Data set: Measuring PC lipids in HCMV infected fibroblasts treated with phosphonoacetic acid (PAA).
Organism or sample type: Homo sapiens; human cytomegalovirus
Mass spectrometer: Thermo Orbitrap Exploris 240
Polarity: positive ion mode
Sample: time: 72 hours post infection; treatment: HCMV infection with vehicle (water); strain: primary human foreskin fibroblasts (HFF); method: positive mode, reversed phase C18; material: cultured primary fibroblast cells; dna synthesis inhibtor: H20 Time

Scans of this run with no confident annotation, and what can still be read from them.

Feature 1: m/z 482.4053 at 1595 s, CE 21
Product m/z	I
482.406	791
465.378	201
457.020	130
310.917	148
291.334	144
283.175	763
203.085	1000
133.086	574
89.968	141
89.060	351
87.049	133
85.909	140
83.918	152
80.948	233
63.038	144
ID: The ion is C25H56NO7+. This scan alone may not settle the call. The spectrum may be mixed.

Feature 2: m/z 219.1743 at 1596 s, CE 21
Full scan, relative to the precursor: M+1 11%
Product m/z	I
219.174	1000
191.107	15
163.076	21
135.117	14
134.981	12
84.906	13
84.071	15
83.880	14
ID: Tentative composition C15H23O+. This scan alone may not settle the call.

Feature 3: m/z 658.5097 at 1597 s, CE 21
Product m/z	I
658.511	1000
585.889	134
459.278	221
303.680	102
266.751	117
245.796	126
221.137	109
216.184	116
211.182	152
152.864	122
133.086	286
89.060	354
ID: Peaks explained: 221.137 C10H21O5+, 133.086 C6H13O3+, 89.060 C4H9O2+. Tentative composition C33H72NO11+.

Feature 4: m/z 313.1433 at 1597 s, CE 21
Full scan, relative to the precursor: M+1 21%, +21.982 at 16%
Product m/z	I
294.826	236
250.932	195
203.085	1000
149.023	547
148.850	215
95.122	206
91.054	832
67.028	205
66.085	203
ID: Main product ions: 203.085 C16H11+, 149.023 C8H5O3+, 91.054 C7H7+. [M+H]+ of C19H20O4; a weak lead is Benzyl butyl phthalate, CCCCOC(=O)c1ccccc1C(=O)OCc1ccccc1 or something close to it. Estimated probability 0.61.
Structure candidates for C19H20O4 [M+H]+, most likely first: Benzyl butyl phthalate, CCCCOC(=O)c1ccccc1C(=O)OCc1ccccc1 (0.61); 4-O-benzyl 1-O-butyl benzene-1,4-dicarboxylate, CCCCOC(=O)c1ccc(C(=O)OCc2ccccc2)cc1 (0.03); something else (0.36)

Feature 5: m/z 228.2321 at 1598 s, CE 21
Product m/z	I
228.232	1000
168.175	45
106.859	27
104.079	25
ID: Tentative composition C14H30NO+.

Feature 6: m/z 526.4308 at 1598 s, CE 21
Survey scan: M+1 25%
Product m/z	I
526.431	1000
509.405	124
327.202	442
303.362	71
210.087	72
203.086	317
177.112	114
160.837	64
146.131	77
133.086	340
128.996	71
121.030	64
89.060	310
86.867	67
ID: Losses from the precursor: NH3 to 509.405. C27H60NO8+; most likely C27H56O8 as [M+NH4]+. No structure assigned. This scan alone may not settle the call. Estimated probability 0.87.
Structure candidates for C27H56O8 [M+NH4]+, most likely first: CCCCCCCCCCCC(C)OCCOCCOCCOCCOCCOCCOCCO (in silico) (0.09); CCCCCCCCCCCCCOCCOCCOCCOCCOCCOCCOCCO (0.09); CCCCC(CCCC)(CCCC)OCCOCCOCCOCCOCCOCCOCCO (0.03); something else (0.79)

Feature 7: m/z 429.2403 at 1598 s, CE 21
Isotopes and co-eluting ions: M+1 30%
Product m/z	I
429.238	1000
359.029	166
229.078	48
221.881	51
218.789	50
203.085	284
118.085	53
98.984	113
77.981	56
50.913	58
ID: Likely siloxane background ion. This scan alone may not settle the call. Estimated probability 0.93.

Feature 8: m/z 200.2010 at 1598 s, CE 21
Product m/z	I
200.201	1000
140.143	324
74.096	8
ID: C12H26NO+; most likely C12H25NO as [M+H]+. No structure assigned. Estimated probability 0.83.

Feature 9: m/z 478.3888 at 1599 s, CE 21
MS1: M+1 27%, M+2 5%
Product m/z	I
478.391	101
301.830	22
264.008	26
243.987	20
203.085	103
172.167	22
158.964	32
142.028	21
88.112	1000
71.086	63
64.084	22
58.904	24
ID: Main product ions: 88.112 C5H14N+, 71.086 C5H11+. Tentative composition C29H52NO4+. Estimated probability 0.73.

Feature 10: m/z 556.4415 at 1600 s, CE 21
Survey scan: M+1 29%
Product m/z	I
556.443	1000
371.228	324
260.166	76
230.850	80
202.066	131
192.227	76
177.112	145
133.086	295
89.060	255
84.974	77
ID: Fragment formulas: 371.228 C16H35O9+, 177.112 C8H17O4+, 133.086 C6H13O3+, 89.060 C4H9O2+. Likely Octaethylene glycol monododecyl ether, CCCCCCCCCCCCOCCOCCOCCOCCOCCOCCOCCOCCO or a close isomer (C28H58O9, [M+NH4]+). Estimated probability 0.72.
Structure candidates for C28H58O9 [M+NH4]+, most likely first: Octaethylene glycol monododecyl ether, CCCCCCCCCCCCOCCOCCOCCOCCOCCOCCOCCOCCO (0.72); something else (0.28)

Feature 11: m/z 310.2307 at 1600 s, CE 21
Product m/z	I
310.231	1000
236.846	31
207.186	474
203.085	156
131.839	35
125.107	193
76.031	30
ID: Tentatively N,N'-dicyclohexylthiomorpholine-4-carboximidamide, C1CCC(N=C(NC2CCCCC2)N2CCSCC2)CC1 (C17H31N3S, [M+H]+). This scan alone may not settle the call. Estimated probability 0.52.
Structure candidates for C17H31N3S [M+H]+, most likely first: N,N'-dicyclohexylthiomorpholine-4-carboximidamide, C1CCC(N=C(NC2CCCCC2)N2CCSCC2)CC1 (0.52); something else (0.48)

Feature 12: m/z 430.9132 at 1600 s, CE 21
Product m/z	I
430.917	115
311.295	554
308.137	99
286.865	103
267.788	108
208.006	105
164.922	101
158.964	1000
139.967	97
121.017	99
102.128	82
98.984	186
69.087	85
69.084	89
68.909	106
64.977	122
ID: Likely inorganic or metal-containing ion. This scan alone may not settle the call. Estimated probability 0.78.

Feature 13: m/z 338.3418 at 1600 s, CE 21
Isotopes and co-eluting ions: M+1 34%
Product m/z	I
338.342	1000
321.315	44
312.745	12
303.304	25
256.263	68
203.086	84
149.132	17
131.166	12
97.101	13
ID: Losses from the precursor: NH3 to 321.315, H2O + NH3 to 303.304. Main product ions: 321.315 C22H41O+, 256.263 C16H34NO+. The ion is C22H44NO+. Estimated probability 0.99.

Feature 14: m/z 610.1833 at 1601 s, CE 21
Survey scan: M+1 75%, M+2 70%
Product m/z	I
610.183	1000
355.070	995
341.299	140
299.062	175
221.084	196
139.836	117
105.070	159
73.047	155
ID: Likely siloxane background ion. This scan alone may not settle the call. Estimated probability 0.93.

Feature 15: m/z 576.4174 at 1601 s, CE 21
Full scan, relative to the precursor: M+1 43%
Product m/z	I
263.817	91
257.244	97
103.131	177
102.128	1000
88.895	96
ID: Ranked ion formulas (unconfirmed): C34H59NO4P+ (score 0.17, explains 43%). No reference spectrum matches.

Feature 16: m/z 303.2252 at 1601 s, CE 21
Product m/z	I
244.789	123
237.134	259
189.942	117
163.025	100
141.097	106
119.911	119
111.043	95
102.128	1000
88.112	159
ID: No formula scored well. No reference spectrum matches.

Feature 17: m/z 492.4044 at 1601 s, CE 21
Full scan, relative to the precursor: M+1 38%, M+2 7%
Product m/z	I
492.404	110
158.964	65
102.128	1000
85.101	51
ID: Fragment formulas: 102.128 C6H16N+, 85.101 C6H13+. [M+H]+ of C30H53NO4; a weak lead is CCCCCCNC(=O)CCC(C)C1CCC2C3C(O)CC4CC(O)CCC4(C)C3CC(O)C12C or something close to it. Estimated probability 0.62.
Structure candidates for C30H53NO4 [M+H]+, most likely first: CCCCCCNC(=O)CCC(C)C1CCC2C3C(O)CC4CC(O)CCC4(C)C3CC(O)C12C (0.24); CCCCCCNC(=O)CCC(C)C1CCC2C3C(O)C(O)C4CC(O)CCC4(C)C3CCC12C (in silico) (0.04); something else (0.72)

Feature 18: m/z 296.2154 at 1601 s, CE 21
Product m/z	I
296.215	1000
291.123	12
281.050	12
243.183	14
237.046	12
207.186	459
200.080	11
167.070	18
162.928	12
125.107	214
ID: Ranked ion formulas (unconfirmed): C16H30N3S+ (score 0.69, explains 59%). Assuming C16H30N3S+: fragment formulas: 207.186 C13H23N2+, 125.107 C7H13N2+. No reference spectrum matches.

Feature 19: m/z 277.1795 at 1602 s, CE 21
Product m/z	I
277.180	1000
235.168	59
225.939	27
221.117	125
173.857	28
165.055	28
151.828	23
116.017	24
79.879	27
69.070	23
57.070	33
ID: Losses from the precursor: C2H2O to 235.168, C4H8 to 221.117. Main product ions: 235.168 C15H23O2+, 221.117 C13H17O3+. Tentative composition C17H25O3+. Estimated probability 0.74.
Structure candidates for C17H24O3 [M+H]+, most likely first: (2,6-ditert-butyl-4-formylphenyl) acetate, CC(=O)Oc1c(C(C)(C)C)cc(C=O)cc1C(C)(C)C (0.20); 5,6-dibutoxy-2,3-dihydroinden-1-one, CCCCOc1cc2c(cc1OCCCC)C(=O)CC2 (0.04); something else (0.76)

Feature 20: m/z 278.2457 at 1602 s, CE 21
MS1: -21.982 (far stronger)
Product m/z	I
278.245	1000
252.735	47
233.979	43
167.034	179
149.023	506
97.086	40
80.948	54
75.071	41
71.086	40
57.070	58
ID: Tentative composition C16H33NNaO+. This ion alone may not settle the call.

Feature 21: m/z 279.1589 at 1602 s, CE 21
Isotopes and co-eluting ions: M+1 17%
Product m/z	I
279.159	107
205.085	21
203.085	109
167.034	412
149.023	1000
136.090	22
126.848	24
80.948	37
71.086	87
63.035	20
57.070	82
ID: Fragment formulas: 167.034 C8H7O4+, 149.023 C8H5O3+, 71.086 C5H11+, 57.070 C4H9+. Tentatively MEHP, CCCCC(CC)COC(=O)c1ccccc1C(=O)O (C16H22O4, [M+H]+). Estimated probability 0.66.
Structure candidates for C16H22O4 [M+H]+, most likely first: MEHP, CCCCC(CC)COC(=O)c1ccccc1C(=O)O (0.66); Octyl hydrogen phthalate, CCCCCCCCOC(=O)c1ccccc1C(=O)O (0.04); something else (0.30)

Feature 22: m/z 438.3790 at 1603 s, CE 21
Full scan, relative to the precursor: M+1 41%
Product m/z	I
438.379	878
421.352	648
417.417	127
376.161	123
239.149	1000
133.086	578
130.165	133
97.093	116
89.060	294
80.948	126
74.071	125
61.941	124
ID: Losses from the precursor: NH3 to 421.352. Peaks explained: 421.352 C23H49O6+, 239.149 C10H23O6+. C23H52NO6+; most likely C23H48O6 as [M+NH4]+. No structure assigned. Estimated probability 0.84.
Structure candidates for C23H48O6 [M+NH4]+, most likely first: 2-[2-[2-[2-(2-tridecoxyethoxy)ethoxy]ethoxy]ethoxy]ethanol, CCCCCCCCCCCCCOCCOCCOCCOCCOCCO (0.25); something else (0.75)

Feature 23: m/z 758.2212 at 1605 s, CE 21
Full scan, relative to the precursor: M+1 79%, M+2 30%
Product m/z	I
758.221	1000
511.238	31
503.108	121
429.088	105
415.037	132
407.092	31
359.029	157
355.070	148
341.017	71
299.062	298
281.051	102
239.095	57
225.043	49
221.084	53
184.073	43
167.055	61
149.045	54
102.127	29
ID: No formula scored well. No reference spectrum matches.

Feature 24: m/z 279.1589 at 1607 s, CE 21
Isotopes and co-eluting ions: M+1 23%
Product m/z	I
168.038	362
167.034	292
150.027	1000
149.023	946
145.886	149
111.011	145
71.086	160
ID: Main product ions: 167.034 C8H7O4+, 149.023 C8H5O3+, 71.086 C5H11+. C16H23O4+; most likely C16H22O4 as [M+H]+. No structure assigned. Some main peaks are unassigned, so the spectrum may be mixed.

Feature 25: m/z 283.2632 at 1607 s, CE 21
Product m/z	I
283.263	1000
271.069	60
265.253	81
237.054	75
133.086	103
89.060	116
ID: Losses from the precursor: H2O to 265.253. C18H35O2+; most likely C18H34O2 as [M+H]+. No structure assigned.
